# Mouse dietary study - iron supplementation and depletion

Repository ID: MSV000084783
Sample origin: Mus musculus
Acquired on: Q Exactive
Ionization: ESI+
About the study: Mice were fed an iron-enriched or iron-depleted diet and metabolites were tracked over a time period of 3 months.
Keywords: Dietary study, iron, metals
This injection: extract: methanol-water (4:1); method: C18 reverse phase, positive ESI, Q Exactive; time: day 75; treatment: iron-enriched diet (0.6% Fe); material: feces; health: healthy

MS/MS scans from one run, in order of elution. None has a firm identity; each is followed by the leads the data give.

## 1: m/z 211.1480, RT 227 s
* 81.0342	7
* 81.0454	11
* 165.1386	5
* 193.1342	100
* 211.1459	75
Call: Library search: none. No formula scored well.

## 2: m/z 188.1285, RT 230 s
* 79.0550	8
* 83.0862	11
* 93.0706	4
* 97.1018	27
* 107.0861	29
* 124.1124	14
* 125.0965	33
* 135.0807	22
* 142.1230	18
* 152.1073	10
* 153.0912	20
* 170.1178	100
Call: Tentatively 9-amino-9-oxononanoic acid, NC(=O)CCCCCCCC(=O)O (C9H17NO3, [M+H]+). Likely class: Fatty Acyls.
Chance of each structure for C9H17NO3 [M+H]+: 53% 9-amino-9-oxononanoic acid, NC(=O)CCCCCCCC(=O)O; 7% 8-amino-7-oxononanoic acid, CC(N)C(=O)CCCCCC(=O)O; 5% 8-amino-2-methyl-8-oxooctanoic acid, CC(CCCCCC(N)=O)C(=O)O; 35% not listed

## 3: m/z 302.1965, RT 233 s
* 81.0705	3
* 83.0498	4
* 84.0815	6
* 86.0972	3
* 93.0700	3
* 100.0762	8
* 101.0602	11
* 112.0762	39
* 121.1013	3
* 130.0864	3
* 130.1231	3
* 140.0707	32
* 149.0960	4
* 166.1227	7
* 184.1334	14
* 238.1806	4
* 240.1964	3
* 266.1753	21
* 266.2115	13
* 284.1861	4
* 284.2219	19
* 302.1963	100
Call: Likely formula C15H27NO5 ([M+H]+, ion C15H28NO5+).

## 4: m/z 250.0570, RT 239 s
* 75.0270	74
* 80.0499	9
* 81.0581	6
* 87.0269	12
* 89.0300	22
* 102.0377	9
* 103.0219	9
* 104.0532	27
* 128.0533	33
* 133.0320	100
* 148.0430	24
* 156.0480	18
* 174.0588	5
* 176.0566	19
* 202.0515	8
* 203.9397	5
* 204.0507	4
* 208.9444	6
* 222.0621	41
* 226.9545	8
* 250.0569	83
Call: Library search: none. Ranked ion formulas (unconfirmed): C9H16NO3S2+ (score 0.86, explains 85%). If right, neutral C9H15NO3S2, [M+H]+. Losses from the precursor: CO to 222.0621, C2H2O3 to 176.0566.

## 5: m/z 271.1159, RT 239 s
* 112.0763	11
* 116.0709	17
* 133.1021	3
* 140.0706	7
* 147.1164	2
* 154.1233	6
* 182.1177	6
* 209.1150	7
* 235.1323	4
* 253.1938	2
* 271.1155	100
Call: Best ion formula, uncertain: C11H20NaO6+. Another ion of the same compound would help confirm this.

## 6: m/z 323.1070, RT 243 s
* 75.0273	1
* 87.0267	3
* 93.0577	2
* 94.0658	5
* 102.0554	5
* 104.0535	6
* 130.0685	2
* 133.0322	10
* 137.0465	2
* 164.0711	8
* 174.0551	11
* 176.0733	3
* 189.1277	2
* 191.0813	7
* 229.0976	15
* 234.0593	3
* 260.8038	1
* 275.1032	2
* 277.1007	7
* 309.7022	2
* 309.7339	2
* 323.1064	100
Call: Best ion formula, uncertain: C15H19N2O4S+.

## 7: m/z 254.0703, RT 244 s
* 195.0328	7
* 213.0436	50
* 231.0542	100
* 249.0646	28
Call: Reads as metal adduct ion.

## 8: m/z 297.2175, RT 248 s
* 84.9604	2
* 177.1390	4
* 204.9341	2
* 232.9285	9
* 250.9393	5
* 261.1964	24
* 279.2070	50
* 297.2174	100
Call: Likely formula C16H28N2O3 ([M+H]+, ion C16H29N2O3+).

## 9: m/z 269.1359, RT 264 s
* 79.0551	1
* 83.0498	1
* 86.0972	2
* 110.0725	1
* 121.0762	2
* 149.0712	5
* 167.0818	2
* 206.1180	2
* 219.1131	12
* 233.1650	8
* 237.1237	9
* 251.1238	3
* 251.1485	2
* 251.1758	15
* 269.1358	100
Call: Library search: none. No formula scored well. Small ions: 121.0762 C7H9N2+, 83.0498 C5H7O+, 79.0551 C6H7+.

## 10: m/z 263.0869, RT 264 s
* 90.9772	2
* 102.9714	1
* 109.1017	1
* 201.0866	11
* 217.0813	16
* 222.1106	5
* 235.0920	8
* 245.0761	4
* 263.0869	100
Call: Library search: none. Ranked ion formulas (unconfirmed): C11H20O3PS+ (score 0.13, explains 83%). Losses from the precursor: H2O to 245.0761, CO to 235.0920, CH2O2 to 217.0813. Small ions: 109.1017 C8H13+.

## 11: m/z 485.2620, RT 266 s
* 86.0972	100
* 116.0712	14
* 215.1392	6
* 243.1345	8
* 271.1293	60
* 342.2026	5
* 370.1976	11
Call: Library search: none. No formula scored well. Small ions: 116.0712 C5H10NO2+, 86.0972 C5H12N+. Often a marker: 86.0972 (leucine or isoleucine immonium); isomers are possible.

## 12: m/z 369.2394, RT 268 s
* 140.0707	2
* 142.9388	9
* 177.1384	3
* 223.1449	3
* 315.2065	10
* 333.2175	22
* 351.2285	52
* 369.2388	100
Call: Likely formula C19H32N2O5 ([M+H]+, ion C19H33N2O5+).
Chance of each structure for C19H32N2O5 [M+H]+: 37% O=C(O)CCCCCCC1C(=O)NC(=O)N1CCC(O)C1CCCCC1; 63% not listed

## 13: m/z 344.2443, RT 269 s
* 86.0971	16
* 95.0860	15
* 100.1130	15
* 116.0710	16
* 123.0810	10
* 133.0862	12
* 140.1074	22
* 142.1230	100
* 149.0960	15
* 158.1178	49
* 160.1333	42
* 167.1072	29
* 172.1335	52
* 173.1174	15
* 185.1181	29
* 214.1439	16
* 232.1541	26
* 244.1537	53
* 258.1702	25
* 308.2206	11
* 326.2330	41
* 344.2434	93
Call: Best ion formula, uncertain: C18H34NO5+. This scan alone may not settle the call.

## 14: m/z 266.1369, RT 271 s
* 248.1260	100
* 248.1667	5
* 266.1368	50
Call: Best ion formula, uncertain: C12H21NNaO4+.

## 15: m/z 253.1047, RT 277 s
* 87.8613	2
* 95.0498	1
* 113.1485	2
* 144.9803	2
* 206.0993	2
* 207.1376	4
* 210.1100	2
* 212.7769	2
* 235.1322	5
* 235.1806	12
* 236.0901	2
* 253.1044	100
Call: The ion is C11H18NaO5+. This scan alone may not settle the call.

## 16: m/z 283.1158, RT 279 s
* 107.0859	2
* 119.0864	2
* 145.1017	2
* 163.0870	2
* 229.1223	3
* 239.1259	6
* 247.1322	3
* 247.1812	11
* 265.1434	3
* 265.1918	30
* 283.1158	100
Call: The ion is C12H20NaO6+. This scan alone may not settle the call.

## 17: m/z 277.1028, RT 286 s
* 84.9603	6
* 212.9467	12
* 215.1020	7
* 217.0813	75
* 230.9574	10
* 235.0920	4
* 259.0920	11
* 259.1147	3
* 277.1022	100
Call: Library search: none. No formula scored well. Losses from the precursor: H2O to 259.0920, C2H4O2 to 217.0813.

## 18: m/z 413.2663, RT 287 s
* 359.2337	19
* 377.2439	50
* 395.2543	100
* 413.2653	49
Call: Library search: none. Ranked ion formulas (unconfirmed): C21H37N2O6+ (score 0.67, explains 86%). If right, neutral C21H36N2O6, [M+H]+.

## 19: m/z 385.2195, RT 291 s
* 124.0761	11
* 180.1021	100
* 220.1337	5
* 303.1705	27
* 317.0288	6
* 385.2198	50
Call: The ion is C18H34NaO7+. Another ion of the same compound would help confirm this. Much of the strong signal is not assigned to this ion.

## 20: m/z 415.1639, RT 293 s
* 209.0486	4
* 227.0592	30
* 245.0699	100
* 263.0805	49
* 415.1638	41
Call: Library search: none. No formula scored well.

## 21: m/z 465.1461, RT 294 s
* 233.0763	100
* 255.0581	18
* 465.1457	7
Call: Possibly a dimer of the ion at 233.0763. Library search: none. Ranked ion formulas (unconfirmed): C23H26N2NaO5S+ (score 0.09, explains 71%).

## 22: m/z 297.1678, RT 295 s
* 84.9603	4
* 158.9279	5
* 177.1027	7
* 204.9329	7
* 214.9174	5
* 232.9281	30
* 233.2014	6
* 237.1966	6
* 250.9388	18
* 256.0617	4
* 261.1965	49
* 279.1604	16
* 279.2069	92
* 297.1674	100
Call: Reads as inorganic or metal-containing ion. This scan alone may not settle the call.
